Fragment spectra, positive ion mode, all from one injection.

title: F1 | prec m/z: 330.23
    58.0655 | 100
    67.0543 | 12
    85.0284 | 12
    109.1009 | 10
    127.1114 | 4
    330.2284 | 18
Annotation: Small ions: 109.1009 C8H13+, 85.0284 C4H5O2+, 67.0543 C5H7+, 58.0655 C3H8N+. No formula scored well. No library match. Retention 278 s.

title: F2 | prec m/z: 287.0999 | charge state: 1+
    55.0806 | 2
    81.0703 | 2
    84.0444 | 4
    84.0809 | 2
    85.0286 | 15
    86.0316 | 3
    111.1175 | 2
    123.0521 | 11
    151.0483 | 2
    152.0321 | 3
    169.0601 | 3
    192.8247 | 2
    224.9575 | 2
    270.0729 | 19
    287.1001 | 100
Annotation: Small ions: 85.0286 C4H5O2+, 84.0809 C5H10N+, 84.0444 C4H6NO+, 81.0703 C6H9+. Commonly read as 84.0444 (glutamate or glutamine fragment), though other structures fit. No formula scored well. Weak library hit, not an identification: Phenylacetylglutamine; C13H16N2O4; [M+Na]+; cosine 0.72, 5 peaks. Retention 279 s.

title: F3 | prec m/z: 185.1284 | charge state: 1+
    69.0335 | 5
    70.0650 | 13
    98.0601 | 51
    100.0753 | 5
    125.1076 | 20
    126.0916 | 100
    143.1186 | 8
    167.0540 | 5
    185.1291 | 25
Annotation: Small ions: 126.0916 C7H12NO+, 125.1076 C7H13N2+, 98.0601 C5H8NO+, 70.0650 C4H8N+, 69.0335 C4H5O+. No formula scored well. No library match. Retention 279 s.

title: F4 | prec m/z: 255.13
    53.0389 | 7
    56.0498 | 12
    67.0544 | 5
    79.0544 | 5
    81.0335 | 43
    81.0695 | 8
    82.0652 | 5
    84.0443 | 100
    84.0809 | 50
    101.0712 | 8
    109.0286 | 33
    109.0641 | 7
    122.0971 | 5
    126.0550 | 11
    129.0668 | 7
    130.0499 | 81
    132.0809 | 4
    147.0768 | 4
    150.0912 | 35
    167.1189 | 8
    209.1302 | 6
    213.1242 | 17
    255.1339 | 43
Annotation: Small ions: 130.0499 C5H8NO3+, 101.0712 C4H9N2O+, 84.0809 C5H10N+, 84.0443 C4H6NO+, 82.0652 C5H8N+, 81.0695 C6H9+, 67.0544 C5H7+, 56.0498 C3H6N+, 53.0389 C4H5+. Commonly read as 84.0809 (lysine or pipecolate immonium), 84.0443 (glutamate or glutamine fragment), though other structures fit. No formula scored well. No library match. Retention 279 s.

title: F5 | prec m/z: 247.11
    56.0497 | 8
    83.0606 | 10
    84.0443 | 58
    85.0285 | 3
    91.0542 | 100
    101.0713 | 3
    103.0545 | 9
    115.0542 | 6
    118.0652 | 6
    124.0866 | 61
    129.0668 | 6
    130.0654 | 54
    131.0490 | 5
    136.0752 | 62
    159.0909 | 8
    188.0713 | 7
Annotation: Small ions: 130.0654 C9H8N+, 115.0542 C9H7+, 103.0545 C8H7+, 91.0542 C7H7+, 84.0443 C4H6NO+, 83.0606 C4H7N2+, 56.0497 C3H6N+. Commonly read as 130.0654 (indole methylene), 91.0542 (benzyl or tropylium), 84.0443 (glutamate or glutamine fragment), though other structures fit. No formula scored well. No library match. Retention 279 s.

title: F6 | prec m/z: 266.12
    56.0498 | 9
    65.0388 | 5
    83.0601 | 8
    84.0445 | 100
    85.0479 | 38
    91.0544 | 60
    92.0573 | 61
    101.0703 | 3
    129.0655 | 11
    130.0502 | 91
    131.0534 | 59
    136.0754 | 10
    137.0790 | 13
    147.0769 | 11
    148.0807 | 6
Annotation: Small ions: 136.0754 C8H10NO+, 129.0655 C5H9N2O2+, 91.0544 C7H7+, 84.0445 C4H6NO+, 65.0388 C5H5+, 56.0498 C3H6N+. Commonly read as 91.0544 (benzyl or tropylium), 84.0445 (glutamate or glutamine fragment), though other structures fit. No formula scored well. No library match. Retention 279 s.

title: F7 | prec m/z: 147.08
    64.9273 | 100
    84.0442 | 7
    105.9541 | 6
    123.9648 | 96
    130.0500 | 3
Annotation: Likely inorganic or metal-containing ion. Retention 280 s.

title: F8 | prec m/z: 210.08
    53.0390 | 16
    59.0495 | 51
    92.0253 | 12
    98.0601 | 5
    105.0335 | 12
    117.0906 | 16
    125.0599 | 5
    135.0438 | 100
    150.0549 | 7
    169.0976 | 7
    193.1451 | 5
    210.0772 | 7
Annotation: Small ions: 117.0906 C6H13O2+, 59.0495 C3H7O+, 53.0390 C4H5+. No formula scored well. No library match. Retention 280 s.

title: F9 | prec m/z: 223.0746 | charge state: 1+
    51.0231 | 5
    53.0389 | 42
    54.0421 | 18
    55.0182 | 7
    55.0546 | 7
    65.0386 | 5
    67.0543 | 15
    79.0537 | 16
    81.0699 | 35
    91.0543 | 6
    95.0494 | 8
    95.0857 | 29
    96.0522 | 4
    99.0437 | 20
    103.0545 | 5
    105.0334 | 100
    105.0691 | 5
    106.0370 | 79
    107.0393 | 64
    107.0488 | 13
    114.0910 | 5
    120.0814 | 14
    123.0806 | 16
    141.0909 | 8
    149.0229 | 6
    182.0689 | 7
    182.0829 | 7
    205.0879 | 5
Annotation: Small ions: 141.0909 C8H13O2+, 99.0437 C5H7O2+, 95.0857 C7H11+, 95.0494 C6H7O+, 91.0543 C7H7+, 81.0699 C6H9+, 67.0543 C5H7+, 65.0386 C5H5+, 55.0546 C4H7+, 55.0182 C3H3O+, 53.0389 C4H5+, 51.0231 C4H3+. No formula scored well. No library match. Retention 281 s.

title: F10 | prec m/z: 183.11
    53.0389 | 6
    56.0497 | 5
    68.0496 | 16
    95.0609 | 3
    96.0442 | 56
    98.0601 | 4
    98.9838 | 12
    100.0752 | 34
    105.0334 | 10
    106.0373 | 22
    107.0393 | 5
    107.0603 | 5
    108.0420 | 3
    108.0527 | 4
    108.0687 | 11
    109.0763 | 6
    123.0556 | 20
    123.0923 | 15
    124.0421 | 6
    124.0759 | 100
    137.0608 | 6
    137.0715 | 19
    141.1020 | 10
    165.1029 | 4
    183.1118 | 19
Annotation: Small ions: 141.1020 C7H13N2O+, 137.0715 C7H9N2O+, 123.0556 C6H7N2O+, 109.0763 C6H9N2+. No formula scored well. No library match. Retention 281 s.

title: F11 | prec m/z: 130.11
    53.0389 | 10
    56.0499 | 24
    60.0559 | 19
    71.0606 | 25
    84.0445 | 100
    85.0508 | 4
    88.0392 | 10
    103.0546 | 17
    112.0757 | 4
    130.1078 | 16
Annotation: Small ions: 71.0606 C3H7N2+, 56.0499 C3H6N+. No formula scored well. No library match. Retention 281 s.

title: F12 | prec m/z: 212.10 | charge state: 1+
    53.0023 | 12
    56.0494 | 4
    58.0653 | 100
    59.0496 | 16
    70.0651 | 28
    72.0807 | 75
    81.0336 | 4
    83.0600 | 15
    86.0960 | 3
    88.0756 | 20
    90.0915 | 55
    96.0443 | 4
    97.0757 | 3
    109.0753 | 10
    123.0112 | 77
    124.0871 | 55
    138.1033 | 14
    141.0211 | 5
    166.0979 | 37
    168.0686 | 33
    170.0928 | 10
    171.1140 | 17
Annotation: Small ions: 170.0928 C7H12N3O2+, 90.0915 C4H12NO+, 88.0756 C4H10NO+, 83.0600 C4H7N2+, 72.0807 C4H10N+, 70.0651 C4H8N+, 59.0496 C3H7O+, 58.0653 C3H8N+. Commonly read as 70.0651 (proline immonium), though other structures fit. No formula scored well. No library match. Retention 282 s.

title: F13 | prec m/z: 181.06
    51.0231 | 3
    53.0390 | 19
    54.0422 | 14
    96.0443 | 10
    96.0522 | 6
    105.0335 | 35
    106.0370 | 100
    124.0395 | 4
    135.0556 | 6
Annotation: Small ions: 96.0443 C5H6NO+, 53.0390 C4H5+. No formula scored well. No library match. Retention 282 s.

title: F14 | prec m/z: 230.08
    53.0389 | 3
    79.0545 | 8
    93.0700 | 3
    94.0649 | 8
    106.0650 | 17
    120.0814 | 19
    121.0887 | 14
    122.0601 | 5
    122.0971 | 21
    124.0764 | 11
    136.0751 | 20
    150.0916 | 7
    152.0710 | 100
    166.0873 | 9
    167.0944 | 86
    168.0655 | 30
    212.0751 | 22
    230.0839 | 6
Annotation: Small ions: 168.0655 C8H10NO3+, 152.0710 C8H10NO2+, 150.0916 C9H12NO+, 122.0601 C7H8NO+, 106.0650 C7H8N+, 94.0649 C6H8N+, 79.0545 C6H7+. No formula scored well. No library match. Retention 283 s.

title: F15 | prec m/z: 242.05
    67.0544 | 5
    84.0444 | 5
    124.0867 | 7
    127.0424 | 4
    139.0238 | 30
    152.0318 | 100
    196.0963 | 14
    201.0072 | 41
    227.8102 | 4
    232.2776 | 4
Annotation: Small ions: 84.0444 C4H6NO+, 67.0544 C5H7+. No formula scored well. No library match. Retention 283 s.

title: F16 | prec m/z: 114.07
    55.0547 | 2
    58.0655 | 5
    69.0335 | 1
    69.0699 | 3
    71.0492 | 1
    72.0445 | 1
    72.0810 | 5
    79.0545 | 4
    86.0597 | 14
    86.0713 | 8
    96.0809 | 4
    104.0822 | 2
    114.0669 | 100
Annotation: No formula scored well. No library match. Retention 284 s.

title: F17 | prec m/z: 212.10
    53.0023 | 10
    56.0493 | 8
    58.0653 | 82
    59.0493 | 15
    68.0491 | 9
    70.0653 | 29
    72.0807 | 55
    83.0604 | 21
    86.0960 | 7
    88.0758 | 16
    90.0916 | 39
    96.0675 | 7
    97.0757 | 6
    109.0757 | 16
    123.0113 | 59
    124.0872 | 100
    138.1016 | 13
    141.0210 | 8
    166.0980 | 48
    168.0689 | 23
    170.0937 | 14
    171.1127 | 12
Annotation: Small ions: 97.0757 C5H9N2+, 90.0916 C4H12NO+, 88.0758 C4H10NO+, 86.0960 C5H12N+, 83.0604 C4H7N2+, 72.0807 C4H10N+, 70.0653 C4H8N+, 68.0491 C4H6N+, 59.0493 C3H7O+, 58.0653 C3H8N+, 56.0493 C3H6N+. Commonly read as 70.0653 (proline immonium), though other structures fit. No formula scored well. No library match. Retention 284 s.

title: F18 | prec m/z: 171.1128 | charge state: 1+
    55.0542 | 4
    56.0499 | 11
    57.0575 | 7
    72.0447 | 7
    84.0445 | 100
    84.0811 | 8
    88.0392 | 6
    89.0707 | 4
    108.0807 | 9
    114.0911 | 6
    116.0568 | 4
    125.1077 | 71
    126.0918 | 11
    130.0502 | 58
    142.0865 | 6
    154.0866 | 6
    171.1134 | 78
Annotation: Small ions: 154.0866 C8H12NO2+, 142.0865 C7H12NO2+, 126.0918 C7H12NO+, 125.1077 C7H13N2+, 114.0911 C6H12NO+, 108.0807 C7H10N+, 88.0392 C3H6NO2+, 84.0811 C5H10N+, 84.0445 C4H6NO+, 72.0447 C3H6NO+, 56.0499 C3H6N+. Commonly read as 84.0445 (glutamate or glutamine fragment), though other structures fit. No formula scored well. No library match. Retention 285 s.

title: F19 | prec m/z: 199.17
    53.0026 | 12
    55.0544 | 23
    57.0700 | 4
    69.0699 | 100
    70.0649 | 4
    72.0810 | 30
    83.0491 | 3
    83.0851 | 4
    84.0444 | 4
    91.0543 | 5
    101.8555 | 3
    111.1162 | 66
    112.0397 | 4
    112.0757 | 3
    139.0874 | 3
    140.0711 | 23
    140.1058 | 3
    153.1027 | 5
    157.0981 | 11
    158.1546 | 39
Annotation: Small ions: 69.0699 C5H9+, 55.0544 C4H7+. No formula scored well. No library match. Retention 286 s.

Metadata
Sample origin: Homo sapiens
Instrument: Q Exactive
Run details: method: pHILIC, Q Exactive, positive mode MS/MS; material: urine; smoking: ExSmoker; extract: chloroform/methanol/water (1:3:1); clinical group: resistant hypertension patients
Study: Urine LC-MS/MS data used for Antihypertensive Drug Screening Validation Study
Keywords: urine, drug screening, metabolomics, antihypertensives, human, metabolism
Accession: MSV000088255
